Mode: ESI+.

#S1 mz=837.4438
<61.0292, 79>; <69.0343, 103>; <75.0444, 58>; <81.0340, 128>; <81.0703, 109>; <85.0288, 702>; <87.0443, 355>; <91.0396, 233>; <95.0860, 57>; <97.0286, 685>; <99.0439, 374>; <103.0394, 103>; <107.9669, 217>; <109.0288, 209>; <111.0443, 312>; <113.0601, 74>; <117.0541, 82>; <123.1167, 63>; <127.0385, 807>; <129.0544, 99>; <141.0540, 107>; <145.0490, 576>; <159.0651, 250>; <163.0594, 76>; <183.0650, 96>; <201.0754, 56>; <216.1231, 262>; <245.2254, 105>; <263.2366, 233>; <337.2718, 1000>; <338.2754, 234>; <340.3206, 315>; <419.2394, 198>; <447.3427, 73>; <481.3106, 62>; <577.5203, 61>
By mass alone: 123.1167 C9H15+, 113.0601 C6H9O2+, 111.0443 C6H7O2+, 109.0288 C6H5O2+, 103.0394 C4H7O3+, 97.0286 C5H5O2+, 95.0860 C7H11+, 91.0396 C3H7O3+, 87.0443 C4H7O2+, 85.0288 C4H5O2+, 81.0703 C6H9+, 81.0340 C5H5O+, 75.0444 C3H7O2+, 69.0343 C4H5O+, 61.0292 C2H5O2+. RT 15.0 min.

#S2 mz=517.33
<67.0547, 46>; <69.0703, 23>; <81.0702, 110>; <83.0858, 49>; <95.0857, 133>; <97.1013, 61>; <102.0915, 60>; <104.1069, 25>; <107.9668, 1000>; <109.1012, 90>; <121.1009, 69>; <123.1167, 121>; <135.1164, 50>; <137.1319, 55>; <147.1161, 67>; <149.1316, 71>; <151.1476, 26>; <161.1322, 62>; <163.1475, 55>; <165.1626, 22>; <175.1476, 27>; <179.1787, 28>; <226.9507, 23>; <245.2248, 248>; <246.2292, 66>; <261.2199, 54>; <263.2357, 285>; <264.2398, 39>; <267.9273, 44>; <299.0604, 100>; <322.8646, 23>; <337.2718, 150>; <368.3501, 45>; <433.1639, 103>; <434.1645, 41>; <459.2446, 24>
By mass alone: 161.1322 C12H17+, 123.1167 C9H15+, 121.1009 C9H13+, 109.1012 C8H13+, 102.0915 C5H12NO+, 97.1013 C7H13+, 95.0857 C7H11+, 81.0702 C6H9+. RT 15.1 min.

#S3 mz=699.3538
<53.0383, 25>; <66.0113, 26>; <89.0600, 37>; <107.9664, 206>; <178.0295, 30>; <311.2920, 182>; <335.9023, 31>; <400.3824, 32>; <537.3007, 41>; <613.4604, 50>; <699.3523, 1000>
By mass alone: 89.0600 C4H9O2+, 53.0383 C4H5+. RT 15.2 min.

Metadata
Organism or sample type: Nostoc punctiforme
Instrument: Q Exactive
Preparation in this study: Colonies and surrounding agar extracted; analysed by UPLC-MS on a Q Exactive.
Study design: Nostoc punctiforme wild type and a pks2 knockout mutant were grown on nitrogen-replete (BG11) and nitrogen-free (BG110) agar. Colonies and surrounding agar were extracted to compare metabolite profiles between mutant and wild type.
Sample: extract: colony and surrounding agar; genotype: wild type; strain: ATCC 29133 (PCC 73102)
Dataset: Nostoc punctiforme ATCC 29133
